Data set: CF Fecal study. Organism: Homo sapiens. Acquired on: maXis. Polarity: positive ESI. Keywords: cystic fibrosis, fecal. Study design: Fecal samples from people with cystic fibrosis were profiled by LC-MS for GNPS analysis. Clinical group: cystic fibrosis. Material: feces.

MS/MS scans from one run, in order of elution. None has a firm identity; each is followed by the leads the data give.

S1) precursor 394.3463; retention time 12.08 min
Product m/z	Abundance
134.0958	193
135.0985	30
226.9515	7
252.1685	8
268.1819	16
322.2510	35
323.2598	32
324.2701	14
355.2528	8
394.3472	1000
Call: [M+H]+ of C28H43N; best candidate, uncertain: DODPA, CC(C)(C)CC(C)(C)c1ccc(Nc2ccc(C(C)(C)CC(C)(C)C)cc2)cc1.
Peak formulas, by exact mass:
- 134.0958: C9H12N+
- 322.2510: C23H32N+ loss of C5H12
- 323.2598: C23H33N+•
- 394.3472: C28H44N+ (precursor)
Chance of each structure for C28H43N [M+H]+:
- DODPA, CC(C)(C)CC(C)(C)c1ccc(Nc2ccc(C(C)(C)CC(C)(C)C)cc2)cc1: 70%
- CCCCCC(C)(C)c1ccc(Nc2ccc(C(C)(C)CCCCC)cc2)cc1: 12%
- CCC(C)(C)C(C)(C)c1ccc(Nc2ccc(C(C)(C)C(C)(C)CC)cc2)cc1: 4%
- something else: 14%

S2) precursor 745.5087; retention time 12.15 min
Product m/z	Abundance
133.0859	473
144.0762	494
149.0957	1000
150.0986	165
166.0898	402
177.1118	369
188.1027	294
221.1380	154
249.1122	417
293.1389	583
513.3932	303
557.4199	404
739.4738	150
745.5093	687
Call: Fragments with one fitting formula: 144.0762 C5H10N3O2+, 133.0859 C6H13O3+. Often a marker: 133.0859 (polyethylene glycol unit); isomers are possible.

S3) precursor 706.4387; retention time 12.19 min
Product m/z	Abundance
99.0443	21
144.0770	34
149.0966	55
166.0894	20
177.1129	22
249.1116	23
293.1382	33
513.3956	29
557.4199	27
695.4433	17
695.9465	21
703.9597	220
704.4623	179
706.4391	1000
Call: Fragments with one fitting formula: 149.0966 C10H13O+, 99.0443 C5H7O2+.

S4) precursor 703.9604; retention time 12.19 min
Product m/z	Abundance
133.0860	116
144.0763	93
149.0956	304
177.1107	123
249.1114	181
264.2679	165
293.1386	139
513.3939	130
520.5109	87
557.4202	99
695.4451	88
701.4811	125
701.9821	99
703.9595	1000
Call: Fragments with one fitting formula: 133.0860 C6H13O3+. Often a marker: 133.0860 (polyethylene glycol unit); isomers are possible.

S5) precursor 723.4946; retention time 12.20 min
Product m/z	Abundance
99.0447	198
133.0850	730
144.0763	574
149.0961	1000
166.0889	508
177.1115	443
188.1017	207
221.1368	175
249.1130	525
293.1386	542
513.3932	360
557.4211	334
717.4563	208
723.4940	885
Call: Fragments with one fitting formula: 149.0961 C10H13O+, 99.0447 C5H7O2+.

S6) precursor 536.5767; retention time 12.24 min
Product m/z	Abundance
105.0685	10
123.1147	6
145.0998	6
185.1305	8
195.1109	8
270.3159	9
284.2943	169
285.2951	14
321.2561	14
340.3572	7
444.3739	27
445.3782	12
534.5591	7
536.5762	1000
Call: Ion C36H74NO+, likely [M+H]+ of C36H73NO; structure open. This scan alone may not settle the call.
Peak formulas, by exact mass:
- 270.3159: C18H40N+
- 284.2943: C18H38NO+
- 536.5762: C36H74NO+ (precursor)
Chance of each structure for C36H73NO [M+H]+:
- N-octadecyloctadecanamide, CCCCCCCCCCCCCCCCCCNC(=O)CCCCCCCCCCCCCCCCC: 39%
- 16-methyl-N-(16-methylheptadecyl)heptadecanamide, CC(C)CCCCCCCCCCCCCCCNC(=O)CCCCCCCCCCCCCCC(C)C: 7%
- N-octadecan-3-yloctadecanamide, CCCCCCCCCCCCCCCCCC(=O)NC(CC)CCCCCCCCCCCCCCC: 3%
- something else: 51%

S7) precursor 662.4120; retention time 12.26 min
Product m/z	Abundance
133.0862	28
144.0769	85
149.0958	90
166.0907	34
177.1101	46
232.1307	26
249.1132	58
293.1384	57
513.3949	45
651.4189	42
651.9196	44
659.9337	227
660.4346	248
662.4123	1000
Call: Fragments with one fitting formula: 133.0862 C6H13O3+.

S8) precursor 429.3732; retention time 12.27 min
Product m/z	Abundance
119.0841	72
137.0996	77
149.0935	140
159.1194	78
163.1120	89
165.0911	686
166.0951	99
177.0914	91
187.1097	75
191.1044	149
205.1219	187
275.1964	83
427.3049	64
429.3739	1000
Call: Composition C29H49O2+; not identified further. This scan alone may not settle the call.
Peak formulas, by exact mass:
- 163.1120: C11H15O+
- 165.0911: C10H13O2+
- 177.0914: C11H13O2+
- 205.1219: C13H17O2+
- 429.3739: C29H49O2+ (precursor)
Chance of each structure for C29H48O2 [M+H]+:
- C=C(C)CCCC(C)CCCC(C)CCCC1(C)CCc2c(C)c(O)c(C)c(C)c2O1: 30%
- C=C(C)C(CCC(C)CCCC(C)C)CCC1(C)CCc2c(C)c(O)c(C)c(C)c2O1: 3%
- something else: 67%

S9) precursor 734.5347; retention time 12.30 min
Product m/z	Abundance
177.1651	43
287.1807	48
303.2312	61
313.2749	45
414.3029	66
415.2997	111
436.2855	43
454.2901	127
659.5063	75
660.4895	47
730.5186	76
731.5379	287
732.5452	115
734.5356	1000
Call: Ion formula probably C44H73NNaO6+. This ion alone may not settle the call.

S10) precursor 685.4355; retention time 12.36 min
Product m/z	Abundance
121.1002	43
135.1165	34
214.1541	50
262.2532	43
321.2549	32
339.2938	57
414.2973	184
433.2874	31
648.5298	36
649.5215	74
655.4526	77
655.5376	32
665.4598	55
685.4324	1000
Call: Ion formula probably C42H63NaO4P+. This ion alone may not settle the call.

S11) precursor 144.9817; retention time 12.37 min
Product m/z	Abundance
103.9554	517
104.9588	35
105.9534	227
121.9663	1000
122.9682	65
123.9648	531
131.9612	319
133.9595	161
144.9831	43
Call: Likely inorganic or metal-containing ion.

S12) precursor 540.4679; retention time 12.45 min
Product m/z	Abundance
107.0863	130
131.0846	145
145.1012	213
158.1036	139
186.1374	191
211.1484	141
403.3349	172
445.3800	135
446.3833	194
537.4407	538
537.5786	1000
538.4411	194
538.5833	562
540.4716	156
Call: Fragments with one fitting formula: 145.1012 C11H13+, 131.0846 C10H11+, 107.0863 C8H11+.

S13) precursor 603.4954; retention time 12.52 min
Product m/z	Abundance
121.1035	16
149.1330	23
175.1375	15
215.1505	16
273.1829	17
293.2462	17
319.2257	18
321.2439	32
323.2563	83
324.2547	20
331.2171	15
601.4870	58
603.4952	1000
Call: Ion C36H68NaO5+, likely [M+Na]+ of C36H68O5; structure open. This scan alone may not settle the call.
Peak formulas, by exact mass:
- 149.1330: C11H17+
- 321.2439: C20H33O3+
- 603.4952: C36H68NaO5+ (precursor)
Chance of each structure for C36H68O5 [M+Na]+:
- 12-[(Z,12R)-12-hydroxyoctadec-9-enoyl]oxyoctadecanoic acid, CCCCCCC(O)CC=CCCCCCCCC(=O)OC(CCCCCC)CCCCCCCCCCC(=O)O: 20%
- [(Z,12R)-12-hydroxyoctadec-9-enoyl] 12-hydroxyoctadecanoate, CCCCCCC(O)CC=CCCCCCCCC(=O)OC(=O)CCCCCCCCCCC(O)CCCCCC: 6%
- something else: 74%

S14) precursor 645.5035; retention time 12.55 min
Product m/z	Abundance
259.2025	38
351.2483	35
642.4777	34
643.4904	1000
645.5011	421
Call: Formula candidates: C35H69N2O8+ (score 0.12, explains 100%).

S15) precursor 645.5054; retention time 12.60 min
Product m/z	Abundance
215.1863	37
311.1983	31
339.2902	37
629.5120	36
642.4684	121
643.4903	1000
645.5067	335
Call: Ion formula probably C38H70NaO6+. This ion alone may not settle the call.

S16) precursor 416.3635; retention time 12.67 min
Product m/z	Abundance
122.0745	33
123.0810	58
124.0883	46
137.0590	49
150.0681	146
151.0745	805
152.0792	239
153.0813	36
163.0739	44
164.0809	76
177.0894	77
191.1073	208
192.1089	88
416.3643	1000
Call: Fragments with one fitting formula: 123.0810 C8H11O+. Formula candidates: C26H46N3O+ (score 0.16, explains 56%).

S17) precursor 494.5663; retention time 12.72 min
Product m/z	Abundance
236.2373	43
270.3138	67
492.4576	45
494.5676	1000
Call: Composition C34H72N+; not identified further.

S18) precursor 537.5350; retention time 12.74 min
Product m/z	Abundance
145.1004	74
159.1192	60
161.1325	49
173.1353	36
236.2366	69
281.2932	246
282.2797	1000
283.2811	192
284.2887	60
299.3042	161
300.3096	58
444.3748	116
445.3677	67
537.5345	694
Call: [M+H]+ of C34H68N2O2; a weak lead is N-[2-(hexadecanoylamino)ethyl]hexadecanamide, CCCCCCCCCCCCCCCC(=O)NCCNC(=O)CCCCCCCCCCCCCCC or something close to it.
Peak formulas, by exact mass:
- 145.1004: C11H13+
- 161.1325: C12H17+
- 236.2366: C16H30N+
- 281.2932: C18H37N2+
- 282.2797: C18H36NO+
- 299.3042: C18H39N2O+
- 537.5345: C34H69N2O2+ (precursor)
Chance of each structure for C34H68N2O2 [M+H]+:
- N-[2-(hexadecanoylamino)ethyl]hexadecanamide, CCCCCCCCCCCCCCCC(=O)NCCNC(=O)CCCCCCCCCCCCCCC: 63%
- something else: 37%

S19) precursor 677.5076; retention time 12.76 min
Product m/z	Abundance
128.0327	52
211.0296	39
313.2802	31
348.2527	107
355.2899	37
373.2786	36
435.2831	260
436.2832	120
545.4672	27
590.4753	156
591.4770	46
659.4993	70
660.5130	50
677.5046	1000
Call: Ion formula probably C37H70N2NaO7+. This scan alone may not settle the call.
Peak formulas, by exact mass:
- 348.2527: C21H34NO3+
- 435.2831: C22H40N2NaO5+
- 659.4993: C37H68N2NaO6+ loss of H2O
- 677.5046: C37H70N2NaO7+ (precursor)
Chance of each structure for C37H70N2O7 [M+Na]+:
- CC(C)CCCCCCCCCCCC(=O)OC(CCCCCCCCCCCC(C)C)CC(=O)NCC(=O)NC(CO)C(=O)O: 29%
- CCCC(C)CCCCCCCCCC(CC(=O)NCC(=O)NC(CO)C(=O)O)OC(=O)CCCCCCCCCCCC(C)C: 7%
- NAGlySer 15:0/17:0, CCCCCCCCCCCCCCC(=O)OC(CCCCCCCC)CCCCCCCC(=O)NCC(=O)NC(CO)C(=O)O: 4%
- something else: 60%

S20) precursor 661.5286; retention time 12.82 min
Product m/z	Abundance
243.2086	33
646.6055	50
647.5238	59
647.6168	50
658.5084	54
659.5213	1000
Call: Likely inorganic or metal-containing ion. This scan alone may not settle the call.

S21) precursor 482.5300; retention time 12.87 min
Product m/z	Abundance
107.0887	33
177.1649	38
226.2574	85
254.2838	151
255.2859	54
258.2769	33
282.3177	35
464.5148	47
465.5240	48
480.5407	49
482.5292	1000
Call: Ion formula probably C32H68NO+. This scan alone may not settle the call.

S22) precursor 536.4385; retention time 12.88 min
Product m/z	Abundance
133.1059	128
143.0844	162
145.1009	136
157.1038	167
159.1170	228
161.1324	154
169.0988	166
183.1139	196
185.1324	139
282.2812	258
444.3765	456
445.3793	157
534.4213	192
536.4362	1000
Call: Fragments with one fitting formula: 161.1324 C12H17+, 159.1170 C12H15+, 145.1009 C11H13+.

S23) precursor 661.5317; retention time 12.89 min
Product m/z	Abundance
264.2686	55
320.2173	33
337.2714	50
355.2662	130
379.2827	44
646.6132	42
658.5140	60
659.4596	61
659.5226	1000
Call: Likely inorganic or metal-containing ion. This scan alone may not settle the call.

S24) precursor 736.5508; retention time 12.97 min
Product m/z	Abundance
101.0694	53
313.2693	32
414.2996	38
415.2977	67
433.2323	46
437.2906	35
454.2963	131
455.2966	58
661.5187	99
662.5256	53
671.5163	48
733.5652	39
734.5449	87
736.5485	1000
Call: Ion C44H75NNaO6+, likely [M+Na]+ of C44H75NO6; structure open. This scan alone may not settle the call.
Peak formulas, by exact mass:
- 415.2977: C28H40NaO+
- 437.2906: C25H41O6+
- 454.2963: C28H40NO4+
- 671.5163: C40H72NaO6+ loss of C4H3N
Chance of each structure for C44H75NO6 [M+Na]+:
- CCCCCCCCC=CCCCCCCCC(=O)OC1CCC2(C)C(CCC3C2CC(O)C2(C)C(C(C)CCC(=O)NCC(=O)O)CCC32)C1 (in silico): 12%
- something else: 88%

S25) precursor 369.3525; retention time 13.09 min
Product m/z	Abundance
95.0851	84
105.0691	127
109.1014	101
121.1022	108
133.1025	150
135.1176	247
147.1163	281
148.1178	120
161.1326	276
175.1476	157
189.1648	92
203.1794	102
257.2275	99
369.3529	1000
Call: [M+H-2H2O]+ of C27H48O2; a weak lead is 5beta-cholestane-3alpha,7alpha-diol, CC(C)CCCC(C)C1CCC2C3C(O)CC4CC(O)CCC4(C)C3CCC12C or something close to it.
Peak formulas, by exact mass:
- 95.0851: C7H11+
- 105.0691: C8H9+
- 109.1014: C8H13+
- 147.1163: C11H15+
- 161.1326: C12H17+
- 175.1476: C13H19+
- 203.1794: C15H23+
- 257.2275: C19H29+
- 369.3529: C27H45+ (precursor)
Chance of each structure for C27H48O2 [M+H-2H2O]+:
- 5-beta-cholestan-3-beta,6-beta-diol, CC(C)CCCC(C)C1CCC2C3CC(O)C4CC(O)CCC4(C)C3CCC12C: 13%
- CC(C)CCCC(C)C1CCC2C3CCC4CC(O)CC(O)C4(C)C3CCC12C: 6%
- 5beta-cholestane-3alpha,7alpha-diol, CC(C)CCCC(C)C1CCC2C3C(O)CC4CC(O)CCC4(C)C3CCC12C: 5%
- 5alpha-Hydroxycholesterol, CC(C)CCCC(C)C1CCC2C3CCC4(O)CC(O)CCC4(C)C3CCC12C: 5%
- something else: 71%

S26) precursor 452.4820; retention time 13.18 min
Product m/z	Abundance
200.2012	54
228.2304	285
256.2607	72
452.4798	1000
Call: Ion C30H62NO+, likely [M+H]+ of C30H61NO; structure open.
Peak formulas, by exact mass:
- 200.2012: C12H26NO+
- 228.2304: C14H30NO+
- 452.4798: C30H62NO+ (precursor)
Chance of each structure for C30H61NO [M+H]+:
- N-octadecyldodecanamide, CCCCCCCCCCCCCCCCCCNC(=O)CCCCCCCCCCC: 14%
- N-hexadecyltetradecanamide, CCCCCCCCCCCCCCCCNC(=O)CCCCCCCCCCCCC: 12%
- something else: 74%

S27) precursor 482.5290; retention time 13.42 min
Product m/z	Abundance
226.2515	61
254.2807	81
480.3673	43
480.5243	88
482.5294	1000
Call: Composition C32H68NO+; not identified further. This scan alone may not settle the call.

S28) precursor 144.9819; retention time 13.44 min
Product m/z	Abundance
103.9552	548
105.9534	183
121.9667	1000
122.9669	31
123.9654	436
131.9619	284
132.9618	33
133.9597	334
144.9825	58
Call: Likely inorganic or metal-containing ion.

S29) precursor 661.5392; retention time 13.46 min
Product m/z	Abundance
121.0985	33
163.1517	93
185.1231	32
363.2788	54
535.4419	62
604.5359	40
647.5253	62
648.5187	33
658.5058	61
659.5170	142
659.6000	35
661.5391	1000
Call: Ion formula probably C39H74NaO6+. This ion alone may not settle the call.
